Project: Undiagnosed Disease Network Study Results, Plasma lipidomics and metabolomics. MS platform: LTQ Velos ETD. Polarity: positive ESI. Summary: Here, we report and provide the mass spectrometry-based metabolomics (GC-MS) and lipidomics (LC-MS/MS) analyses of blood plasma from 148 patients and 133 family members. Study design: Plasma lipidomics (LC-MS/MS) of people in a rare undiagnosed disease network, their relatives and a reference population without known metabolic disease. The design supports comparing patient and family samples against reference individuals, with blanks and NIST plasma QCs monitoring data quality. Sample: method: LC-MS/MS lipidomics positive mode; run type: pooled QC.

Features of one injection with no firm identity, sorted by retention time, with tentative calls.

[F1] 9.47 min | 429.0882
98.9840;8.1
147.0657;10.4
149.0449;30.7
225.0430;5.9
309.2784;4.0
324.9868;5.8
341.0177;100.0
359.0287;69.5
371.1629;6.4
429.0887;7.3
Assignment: Likely siloxane background ion. Estimated probability 0.95.

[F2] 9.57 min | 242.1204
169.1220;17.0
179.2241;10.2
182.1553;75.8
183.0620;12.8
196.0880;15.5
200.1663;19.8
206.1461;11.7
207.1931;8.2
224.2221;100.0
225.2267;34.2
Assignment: Tentative composition C12H20NO2S+. A better scan would help confirm this. Some main peaks are unassigned, so the spectrum may be mixed.

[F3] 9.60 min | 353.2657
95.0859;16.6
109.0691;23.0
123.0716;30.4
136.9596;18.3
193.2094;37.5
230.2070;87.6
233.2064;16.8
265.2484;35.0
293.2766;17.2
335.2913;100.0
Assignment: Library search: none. No confident formula. By mass alone: 95.0859 C7H11+.

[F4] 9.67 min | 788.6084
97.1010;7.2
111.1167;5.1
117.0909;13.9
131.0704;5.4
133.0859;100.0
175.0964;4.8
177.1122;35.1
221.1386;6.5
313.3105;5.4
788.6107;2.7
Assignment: Tentatively CCCCCCCCCCCCCCCCOCCOCCOCCOCCOCCOCCOCCOCCOCCOCCOCCOCCO or a related isomer (C40H82O13, [M+NH4]+). Likely class: Organooxygen compounds. Estimated probability 0.58.
Candidates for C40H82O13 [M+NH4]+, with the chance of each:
CCCCCCCCCCCCCCCCOCCOCCOCCOCCOCCOCCOCCOCCOCCOCCOCCOCCO (0.58)
CCCCCCCCC(CCCCCC)COCCOCCOCCOCCOCCOCCOCCOCCOCCOCCOCCOCCO (0.04)
something else (0.38)
Assigned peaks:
788.6107: C40H86NO13+ (precursor)
313.3105: C20H41O2+
221.1386: C10H21O5+
177.1122: C8H17O4+
175.0964: C8H15O4+
133.0859: C6H13O3+
131.0704: C6H11O3+
117.0909: C6H13O2+
111.1167: C8H15+
97.1010: C7H13+

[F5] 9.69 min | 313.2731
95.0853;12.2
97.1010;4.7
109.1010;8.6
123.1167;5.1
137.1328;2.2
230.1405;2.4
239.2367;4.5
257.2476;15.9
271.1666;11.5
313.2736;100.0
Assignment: Likely the lipid MG 16:0 (C19H38O4, [M+H-H2O]+). Estimated probability 0.71.
Assigned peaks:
313.2736: C19H37O3+ (precursor)
257.2476: C16H33O2+ loss of C3H4O
239.2367: C16H31O+ loss of C3H6O2
137.1328: C10H17+ loss of C9H20O3
123.1167: C9H15+ loss of C10H22O3
109.1010: C8H13+
97.1010: C7H13+
95.0853: C7H11+

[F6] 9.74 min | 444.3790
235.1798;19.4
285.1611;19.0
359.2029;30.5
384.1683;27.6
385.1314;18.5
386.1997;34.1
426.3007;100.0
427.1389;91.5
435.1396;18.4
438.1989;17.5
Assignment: Likely siloxane background ion. A better scan would help confirm this. Estimated probability 0.93.

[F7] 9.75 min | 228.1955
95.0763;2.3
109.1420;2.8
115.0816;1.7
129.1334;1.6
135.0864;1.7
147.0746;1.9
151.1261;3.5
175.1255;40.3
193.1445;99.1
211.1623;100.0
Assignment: Tentative composition C13H26NO2+. A better scan would help confirm this. Some main peaks are unassigned, so the spectrum may be mixed.

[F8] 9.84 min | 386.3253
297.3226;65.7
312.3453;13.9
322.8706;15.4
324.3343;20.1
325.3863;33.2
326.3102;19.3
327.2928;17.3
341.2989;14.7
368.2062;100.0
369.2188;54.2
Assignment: Tentative composition C22H44NO4+.

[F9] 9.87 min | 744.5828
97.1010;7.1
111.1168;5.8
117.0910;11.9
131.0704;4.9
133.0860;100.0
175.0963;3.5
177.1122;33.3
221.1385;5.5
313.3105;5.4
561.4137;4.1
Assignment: Tentatively CCCCCCCCCCCCCCCCOCCOCCOCCOCCOCCOCCOCCOCCOCCOCCOCCO or a related isomer (C38H78O12, [M+NH4]+). Likely class: Organooxygen compounds. Estimated probability 0.62.
Candidates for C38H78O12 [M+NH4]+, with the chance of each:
CCCCCCCCCCCCCCCCOCCOCCOCCOCCOCCOCCOCCOCCOCCOCCOCCO (0.62)
something else (0.38)
Assigned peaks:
313.3105: C20H41O2+
221.1385: C10H21O5+
177.1122: C8H17O4+
133.0860: C6H13O3+
131.0704: C6H11O3+
117.0910: C6H13O2+
111.1168: C8H15+
97.1010: C7H13+

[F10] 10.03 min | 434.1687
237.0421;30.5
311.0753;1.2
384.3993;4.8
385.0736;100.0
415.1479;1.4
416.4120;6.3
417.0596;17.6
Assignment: Tentative composition C22H26F2N3O2S+. A better scan would help confirm this. Some main peaks are unassigned, so the spectrum may be mixed.

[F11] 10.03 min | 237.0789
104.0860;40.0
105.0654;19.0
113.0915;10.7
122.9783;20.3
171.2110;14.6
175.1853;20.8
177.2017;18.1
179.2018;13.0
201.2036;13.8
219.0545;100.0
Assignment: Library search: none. No confident formula.

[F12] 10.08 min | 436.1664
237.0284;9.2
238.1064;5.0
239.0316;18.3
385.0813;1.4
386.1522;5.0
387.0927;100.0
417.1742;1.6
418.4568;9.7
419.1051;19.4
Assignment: Tentative composition C24H23FN3O4+. A better scan would help confirm this. Some main peaks are unassigned, so the spectrum may be mixed.

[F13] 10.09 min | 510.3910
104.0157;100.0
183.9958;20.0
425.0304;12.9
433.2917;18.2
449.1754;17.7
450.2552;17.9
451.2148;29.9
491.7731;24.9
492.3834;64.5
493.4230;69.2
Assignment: Tentative composition C26H57NO6P+. Some main peaks are unassigned, so the spectrum may be mixed.

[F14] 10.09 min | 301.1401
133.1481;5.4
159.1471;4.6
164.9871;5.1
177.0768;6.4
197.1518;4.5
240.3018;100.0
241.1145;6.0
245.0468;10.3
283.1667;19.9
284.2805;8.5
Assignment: Tentative composition C16H22NaO4+. A better scan would help confirm this.

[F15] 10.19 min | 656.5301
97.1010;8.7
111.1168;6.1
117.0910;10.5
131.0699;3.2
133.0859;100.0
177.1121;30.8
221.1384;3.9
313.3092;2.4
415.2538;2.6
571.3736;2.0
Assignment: Tentatively CCCCCCCCCCCCCCCCOCCOCCOCCOCCOCCOCCOCCOCCOCCO or a related isomer (C34H70O10, [M+NH4]+). Likely class: Organooxygen compounds. Estimated probability 0.63.
Candidates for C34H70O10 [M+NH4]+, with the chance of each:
CCCCCCCCCCCCCCCCOCCOCCOCCOCCOCCOCCOCCOCCOCCO (0.63)
something else (0.37)
Assigned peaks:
117.0910: C6H13O2+
111.1168: C8H15+
97.1010: C7H13+

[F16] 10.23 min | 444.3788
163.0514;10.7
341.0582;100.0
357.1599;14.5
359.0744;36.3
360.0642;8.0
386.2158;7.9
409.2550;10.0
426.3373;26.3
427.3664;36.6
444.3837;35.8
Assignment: Likely siloxane background ion. A better scan would help confirm this. Estimated probability 0.93.

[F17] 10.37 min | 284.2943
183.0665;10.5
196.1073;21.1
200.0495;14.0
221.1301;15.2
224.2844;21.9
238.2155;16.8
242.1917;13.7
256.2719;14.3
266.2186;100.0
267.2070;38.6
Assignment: Tentative composition C18H38NO+.

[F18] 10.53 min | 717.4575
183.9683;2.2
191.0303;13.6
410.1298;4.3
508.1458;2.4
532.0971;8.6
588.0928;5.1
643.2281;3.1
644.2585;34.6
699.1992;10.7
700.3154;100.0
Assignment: Tentative composition C42H61N4O6+. A better scan would help confirm this. Some main peaks are unassigned, so the spectrum may be mixed.

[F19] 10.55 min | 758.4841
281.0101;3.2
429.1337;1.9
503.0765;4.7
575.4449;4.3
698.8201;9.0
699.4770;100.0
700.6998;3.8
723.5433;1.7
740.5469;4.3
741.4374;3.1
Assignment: Tentative composition C44H64N5O6+. This ion alone may not settle the call.

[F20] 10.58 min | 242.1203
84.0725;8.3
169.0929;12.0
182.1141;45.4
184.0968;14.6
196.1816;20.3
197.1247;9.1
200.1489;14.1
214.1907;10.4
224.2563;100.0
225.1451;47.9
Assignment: Tentative composition C12H20NO2S+. A better scan would help confirm this. Some main peaks are unassigned, so the spectrum may be mixed.

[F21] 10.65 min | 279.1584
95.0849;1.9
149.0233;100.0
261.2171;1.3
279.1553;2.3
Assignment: Tentatively Dibutyl phthalate, CCCCOC(=O)c1ccccc1C(=O)OCCCC or a related isomer (C16H22O4, [M+H]+). Likely class: Benzene and substituted derivatives. Estimated probability 0.52.
Candidates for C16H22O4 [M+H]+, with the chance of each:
Dibutyl phthalate, CCCCOC(=O)c1ccccc1C(=O)OCCCC (0.52)
Diisobutyl phthalate, CC(C)COC(=O)c1ccccc1C(=O)OCC(C)C (0.07)
MEHP, CCCCC(CC)COC(=O)c1ccccc1C(=O)O (0.05)
something else (0.36)
Assigned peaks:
149.0233: C8H5O3+ loss of C8H18O

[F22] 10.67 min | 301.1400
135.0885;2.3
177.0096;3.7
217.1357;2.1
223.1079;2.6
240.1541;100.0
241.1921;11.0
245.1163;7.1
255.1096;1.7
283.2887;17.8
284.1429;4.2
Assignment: Tentative composition C16H22NaO4+. A better scan would help confirm this.

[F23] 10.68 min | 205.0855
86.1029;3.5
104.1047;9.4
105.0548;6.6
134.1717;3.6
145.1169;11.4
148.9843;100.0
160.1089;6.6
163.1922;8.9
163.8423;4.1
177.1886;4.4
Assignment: Tentative composition C12H13O3+. A better scan would help confirm this. Some main peaks are unassigned, so the spectrum may be mixed.

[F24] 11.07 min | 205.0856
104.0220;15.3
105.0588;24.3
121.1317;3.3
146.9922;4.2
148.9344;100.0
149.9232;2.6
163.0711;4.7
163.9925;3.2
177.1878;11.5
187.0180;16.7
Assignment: Tentative composition C12H13O3+. A better scan would help confirm this. Some main peaks are unassigned, so the spectrum may be mixed.

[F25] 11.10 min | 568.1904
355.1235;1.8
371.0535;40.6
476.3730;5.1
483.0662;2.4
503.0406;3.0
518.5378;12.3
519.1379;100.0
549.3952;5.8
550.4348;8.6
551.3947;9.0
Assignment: Likely siloxane background ion. A better scan would help confirm this. Estimated probability 0.93.

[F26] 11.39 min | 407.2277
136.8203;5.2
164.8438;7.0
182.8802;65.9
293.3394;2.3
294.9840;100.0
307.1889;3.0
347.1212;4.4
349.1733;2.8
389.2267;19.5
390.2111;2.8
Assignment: Tentative composition C20H39O4S2+. A better scan would help confirm this. Some main peaks are unassigned, so the spectrum may be mixed.

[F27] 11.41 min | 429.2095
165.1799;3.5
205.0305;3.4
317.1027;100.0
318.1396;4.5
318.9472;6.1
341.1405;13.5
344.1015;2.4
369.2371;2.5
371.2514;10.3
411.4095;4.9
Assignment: Tentative composition C20H38NaO4S2+. This ion alone may not settle the call. Some main peaks are unassigned, so the spectrum may be mixed.

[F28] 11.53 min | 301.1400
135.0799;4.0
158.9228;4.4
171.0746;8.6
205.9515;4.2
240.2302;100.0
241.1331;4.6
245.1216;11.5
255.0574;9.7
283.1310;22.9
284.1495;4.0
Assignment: Composition C16H22NaO4+; not identified further. A better scan would help confirm this.

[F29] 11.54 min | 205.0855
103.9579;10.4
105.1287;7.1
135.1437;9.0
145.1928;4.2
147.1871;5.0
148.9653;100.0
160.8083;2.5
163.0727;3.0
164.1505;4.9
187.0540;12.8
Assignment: Tentative composition C12H13O3+. A better scan would help confirm this. Some main peaks are unassigned, so the spectrum may be mixed.

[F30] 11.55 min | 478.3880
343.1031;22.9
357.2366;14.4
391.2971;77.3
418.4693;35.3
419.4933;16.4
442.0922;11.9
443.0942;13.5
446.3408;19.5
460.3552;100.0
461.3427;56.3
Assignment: Tentative composition C29H52NO4+. Some main peaks are unassigned, so the spectrum may be mixed.

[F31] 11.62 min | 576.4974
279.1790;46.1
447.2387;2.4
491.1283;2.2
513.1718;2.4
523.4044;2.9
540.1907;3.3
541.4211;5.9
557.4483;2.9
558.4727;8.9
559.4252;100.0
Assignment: Composition C36H66NO4+; not identified further. A better scan would help confirm this. Some main peaks are unassigned, so the spectrum may be mixed.

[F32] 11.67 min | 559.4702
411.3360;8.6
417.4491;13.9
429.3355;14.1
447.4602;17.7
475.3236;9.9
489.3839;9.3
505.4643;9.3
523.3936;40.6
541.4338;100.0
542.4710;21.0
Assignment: Tentative composition C36H63O4+. A better scan would help confirm this. Some main peaks are unassigned, so the spectrum may be mixed.

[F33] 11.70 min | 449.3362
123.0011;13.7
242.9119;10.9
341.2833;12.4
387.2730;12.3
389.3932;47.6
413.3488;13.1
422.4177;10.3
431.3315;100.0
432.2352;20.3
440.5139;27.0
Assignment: Tentative composition C26H45N2O4+.

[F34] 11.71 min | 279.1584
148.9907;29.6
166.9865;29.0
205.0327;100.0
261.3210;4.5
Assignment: Tentative composition C16H23O4+. Some main peaks are unassigned, so the spectrum may be mixed.
